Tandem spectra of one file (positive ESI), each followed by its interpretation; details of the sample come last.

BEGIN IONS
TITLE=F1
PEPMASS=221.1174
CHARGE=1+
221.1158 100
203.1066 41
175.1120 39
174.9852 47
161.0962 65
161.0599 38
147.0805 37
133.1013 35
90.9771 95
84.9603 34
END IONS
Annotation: Precursor loses H2O to 203.1066, CH2O2 to 175.1120, C2H4O2 to 161.0962. Small ions: 161.0962 C11H13O+, 147.0805 C10H11O+, 133.1013 C10H13+. It comes off at 98 s.

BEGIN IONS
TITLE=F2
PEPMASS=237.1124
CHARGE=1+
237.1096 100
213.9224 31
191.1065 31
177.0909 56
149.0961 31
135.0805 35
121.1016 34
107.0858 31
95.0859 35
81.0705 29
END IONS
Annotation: Precursor loses CH2O2 to 191.1065, C2H4O2 to 177.0909. Small ions: 149.0961 C10H13O+, 135.0805 C9H11O+, 121.1016 C9H13+, 107.0858 C8H11+, 95.0859 C7H11+, 81.0705 C6H9+. It comes off at 105 s.

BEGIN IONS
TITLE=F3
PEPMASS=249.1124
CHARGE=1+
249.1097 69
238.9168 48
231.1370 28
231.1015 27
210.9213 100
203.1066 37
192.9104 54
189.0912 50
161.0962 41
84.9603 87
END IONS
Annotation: Precursor loses H2O to 231.1015, CH2O2 to 203.1066, C2H4O2 to 189.0912. Small ions: 161.0962 C11H13O+. It comes off at 111 s.

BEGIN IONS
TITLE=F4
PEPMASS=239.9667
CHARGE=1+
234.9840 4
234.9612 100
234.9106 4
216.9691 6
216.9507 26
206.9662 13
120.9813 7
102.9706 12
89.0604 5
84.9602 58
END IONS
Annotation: Reads as inorganic or metal-containing ion. Confidence 0.80. It comes off at 164 s.

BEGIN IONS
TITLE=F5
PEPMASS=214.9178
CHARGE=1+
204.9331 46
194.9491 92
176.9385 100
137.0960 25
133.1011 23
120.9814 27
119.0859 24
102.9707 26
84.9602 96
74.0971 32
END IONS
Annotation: No confident match or formula. It comes off at 183 s.

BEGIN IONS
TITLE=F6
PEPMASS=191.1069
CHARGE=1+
191.1063 100 C12H15O2+ (precursor)
168.0249 31
167.9769 63
163.1120 29 C11H15O+ loss of CO
163.0758 29 C10H11O2+ loss of C2H4
149.0965 28 C10H13O+ loss of C2H2O
145.1013 45 C11H13+ loss of CH2O2
140.0299 34
139.9821 38
131.0856 27 C10H11+ loss of C2H4O2
END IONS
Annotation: Ion formula C12H15O2+; adduct and structure open. Confidence 0.99. It comes off at 187 s.

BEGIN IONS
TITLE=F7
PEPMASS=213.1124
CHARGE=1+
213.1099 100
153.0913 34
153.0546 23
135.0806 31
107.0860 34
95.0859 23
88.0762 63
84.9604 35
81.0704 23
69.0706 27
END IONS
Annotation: Precursor loses C2H4O2 to 153.0913, C5H8O4 to 81.0704. Small ions: 135.0806 C9H11O+, 107.0860 C8H11+, 95.0859 C7H11+, 88.0762 C4H10NO+, 81.0704 C6H9+, 69.0706 C5H9+. It comes off at 193 s.

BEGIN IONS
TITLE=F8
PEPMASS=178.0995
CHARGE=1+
178.0993 100 C8H17ClNO+ (precursor)
125.0963 33
119.0494 50
97.1017 82 C7H13+ loss of CH4ClNO
91.0548 20
88.0221 49
83.0861 72 C6H11+ loss of C2H6ClNO
58.0659 24 C3H8N+ loss of C5H9ClO
57.0708 23 C4H9+ loss of C4H8ClNO
55.0551 34 C4H7+ loss of C4H10ClNO
END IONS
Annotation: Tentative composition C8H17ClNO+. This spectrum alone may not be enough to confirm it. Confidence 0.74. It comes off at 197 s.
Possible structures for C8H16ClNO [M+H]+ (probability): 8-chlorooctanamide, NC(=O)CCCCCCCCl: 0.21 | 3-chlorooctanamide, CCCCCC(Cl)CC(N)=O: 0.04 | none of these: 0.75

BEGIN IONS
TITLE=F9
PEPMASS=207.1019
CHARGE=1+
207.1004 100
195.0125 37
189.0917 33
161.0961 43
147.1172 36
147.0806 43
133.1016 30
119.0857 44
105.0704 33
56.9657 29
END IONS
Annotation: Precursor loses H2O to 189.0917, CH2O2 to 161.0961, C2H4O2 to 147.0806, C2H2O3 to 133.1016. Small ions: 147.1172 C11H15+, 147.0806 C10H11O+, 133.1016 C10H13+, 119.0857 C9H11+, 105.0704 C8H9+. It comes off at 199 s.

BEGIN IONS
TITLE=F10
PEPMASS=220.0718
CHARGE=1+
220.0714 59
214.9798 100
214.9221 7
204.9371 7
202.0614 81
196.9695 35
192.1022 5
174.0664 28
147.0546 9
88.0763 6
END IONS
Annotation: Tentative composition C10H10N3O3+. This spectrum alone may not be enough to confirm it. It comes off at 243 s.

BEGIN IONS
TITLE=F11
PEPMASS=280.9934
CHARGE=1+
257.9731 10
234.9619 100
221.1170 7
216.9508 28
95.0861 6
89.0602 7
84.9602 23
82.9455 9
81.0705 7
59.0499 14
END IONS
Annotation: Reads as inorganic or metal-containing ion. Confidence 0.80. It comes off at 258 s.

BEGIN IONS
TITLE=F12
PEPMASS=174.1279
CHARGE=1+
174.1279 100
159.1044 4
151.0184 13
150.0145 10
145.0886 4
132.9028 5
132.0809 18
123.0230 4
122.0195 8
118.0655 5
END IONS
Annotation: C12H16N+; most likely C12H15N as [M+H]+. No structure assigned. It comes off at 276 s.

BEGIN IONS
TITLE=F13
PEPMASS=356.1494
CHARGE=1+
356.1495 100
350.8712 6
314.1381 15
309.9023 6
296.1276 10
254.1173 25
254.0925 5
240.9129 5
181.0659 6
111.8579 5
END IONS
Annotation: Ion formula C20H22NO5+; adduct and structure open. This scan alone may not settle the call. It comes off at 289 s.

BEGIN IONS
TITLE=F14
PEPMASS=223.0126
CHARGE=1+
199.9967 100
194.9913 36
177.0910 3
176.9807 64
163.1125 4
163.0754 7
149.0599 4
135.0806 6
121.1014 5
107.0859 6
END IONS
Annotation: No confident match or formula. It comes off at 305 s.

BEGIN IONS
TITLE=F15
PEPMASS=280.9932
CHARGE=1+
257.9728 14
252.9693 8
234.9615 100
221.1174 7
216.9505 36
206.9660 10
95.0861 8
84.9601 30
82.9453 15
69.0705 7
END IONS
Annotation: Reads as inorganic or metal-containing ion. Confidence 0.80. It comes off at 330 s.

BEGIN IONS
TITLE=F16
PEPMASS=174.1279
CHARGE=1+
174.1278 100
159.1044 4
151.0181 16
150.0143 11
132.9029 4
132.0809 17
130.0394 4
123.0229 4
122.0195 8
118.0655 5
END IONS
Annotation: C12H16N+; most likely C12H15N as [M+H]+. No structure assigned. It comes off at 338 s.

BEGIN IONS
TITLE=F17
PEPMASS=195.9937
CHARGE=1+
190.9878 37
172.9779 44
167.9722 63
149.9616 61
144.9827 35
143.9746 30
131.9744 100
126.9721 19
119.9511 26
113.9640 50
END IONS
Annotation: Reads as inorganic or metal-containing ion. Confidence 0.80. It comes off at 412 s.

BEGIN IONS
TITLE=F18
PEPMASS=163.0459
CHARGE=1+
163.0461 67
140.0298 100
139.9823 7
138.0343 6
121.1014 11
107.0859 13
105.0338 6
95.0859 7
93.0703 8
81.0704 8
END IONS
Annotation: Unassigned. It comes off at 438 s.

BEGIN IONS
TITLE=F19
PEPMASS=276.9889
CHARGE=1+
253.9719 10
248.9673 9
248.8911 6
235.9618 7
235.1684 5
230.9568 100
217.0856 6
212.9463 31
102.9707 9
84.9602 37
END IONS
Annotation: Reads as inorganic or metal-containing ion. Confidence 0.80. It comes off at 445 s.

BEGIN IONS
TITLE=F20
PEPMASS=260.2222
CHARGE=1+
260.2222 100 C14H30NO3+ (precursor)
254.9328 3
242.2117 4 C14H28NO2+ loss of H2O
236.9498 4
116.0710 56 C5H10NO2+ loss of C9H20O
106.0868 5 C4H12NO2+ loss of C10H18O
102.0555 21 C4H8NO2+ loss of C10H22O
88.0764 3 C4H10NO+ loss of C10H20O2
73.0292 3 C3H5O2+ loss of C11H25NO
57.0707 3 C4H9+
END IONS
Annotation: C14H30NO3+; most likely C14H29NO3 as [M+H]+. No structure assigned. Confidence 0.88. It comes off at 450 s.

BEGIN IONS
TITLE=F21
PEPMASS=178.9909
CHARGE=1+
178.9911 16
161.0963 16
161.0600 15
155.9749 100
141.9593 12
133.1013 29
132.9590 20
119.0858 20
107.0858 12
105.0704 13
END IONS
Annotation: Reads as inorganic or metal-containing ion. Confidence 0.80. It comes off at 473 s.

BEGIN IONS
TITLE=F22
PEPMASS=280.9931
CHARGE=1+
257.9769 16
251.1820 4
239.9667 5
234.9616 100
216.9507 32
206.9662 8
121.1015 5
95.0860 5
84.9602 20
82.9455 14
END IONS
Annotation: Reads as inorganic or metal-containing ion. Confidence 0.80. It comes off at 486 s.

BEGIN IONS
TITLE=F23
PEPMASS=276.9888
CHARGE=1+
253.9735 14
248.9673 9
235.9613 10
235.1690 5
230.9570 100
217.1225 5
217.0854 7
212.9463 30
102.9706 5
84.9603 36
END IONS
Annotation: Reads as inorganic or metal-containing ion. Confidence 0.80. It comes off at 488 s.

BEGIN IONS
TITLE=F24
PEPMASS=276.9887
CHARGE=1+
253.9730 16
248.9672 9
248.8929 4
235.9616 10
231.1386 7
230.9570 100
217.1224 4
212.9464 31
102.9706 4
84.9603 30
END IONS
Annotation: Reads as inorganic or metal-containing ion. Confidence 0.80. It comes off at 518 s.

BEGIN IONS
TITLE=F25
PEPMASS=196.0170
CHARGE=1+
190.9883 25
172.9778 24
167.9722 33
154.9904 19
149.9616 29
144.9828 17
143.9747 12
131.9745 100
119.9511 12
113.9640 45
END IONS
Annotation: Reads as inorganic or metal-containing ion. Confidence 0.80. It comes off at 529 s.

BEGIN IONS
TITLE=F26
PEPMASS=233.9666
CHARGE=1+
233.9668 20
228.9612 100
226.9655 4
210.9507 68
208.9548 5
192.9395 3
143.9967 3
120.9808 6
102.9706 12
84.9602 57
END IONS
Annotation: Reads as inorganic or metal-containing ion. Confidence 0.80. It comes off at 545 s.

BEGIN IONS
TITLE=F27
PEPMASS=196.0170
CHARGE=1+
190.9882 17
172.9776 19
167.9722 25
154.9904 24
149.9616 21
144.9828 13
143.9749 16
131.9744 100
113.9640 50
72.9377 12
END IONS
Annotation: Reads as inorganic or metal-containing ion. Confidence 0.80. It comes off at 563 s.

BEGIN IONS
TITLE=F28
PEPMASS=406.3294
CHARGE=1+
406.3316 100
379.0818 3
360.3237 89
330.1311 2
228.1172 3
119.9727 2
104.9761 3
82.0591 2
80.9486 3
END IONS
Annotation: C23H45NNaO3+; most likely C23H45NO3 as [M+Na]+. No structure assigned. It comes off at 563 s.

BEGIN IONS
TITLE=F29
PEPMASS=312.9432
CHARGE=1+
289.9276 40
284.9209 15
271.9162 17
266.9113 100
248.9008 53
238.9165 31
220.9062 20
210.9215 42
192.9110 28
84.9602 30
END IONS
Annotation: Reads as inorganic or metal-containing ion. Confidence 0.80. It comes off at 565 s.

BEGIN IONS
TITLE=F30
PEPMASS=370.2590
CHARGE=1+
297.1692 18
263.1641 29
250.9380 18
219.1368 11
207.1015 100
177.1276 78 C12H17O+ loss of C8H19NO4
163.0753 42 C10H11O2+
121.0650 43 C8H9O+
117.0913 24 C6H13O2+
87.0447 44 C4H7O2+
END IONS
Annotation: C20H36NO5+; most likely C20H32O5 as [M+NH4]+. No structure assigned. Confidence 0.99. It comes off at 597 s.
Possible structures for C20H32O5 [M+NH4]+ (probability): CCOCCOCCOC(=O)CCc1cc(C)c(O)c(C(C)(C)C)c1 (in silico): 0.11 | none of these: 0.89

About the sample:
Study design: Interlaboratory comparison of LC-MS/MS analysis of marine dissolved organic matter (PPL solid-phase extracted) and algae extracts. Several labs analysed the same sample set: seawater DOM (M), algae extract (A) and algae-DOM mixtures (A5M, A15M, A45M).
Method: laboratory 7
Run type: blank
Project: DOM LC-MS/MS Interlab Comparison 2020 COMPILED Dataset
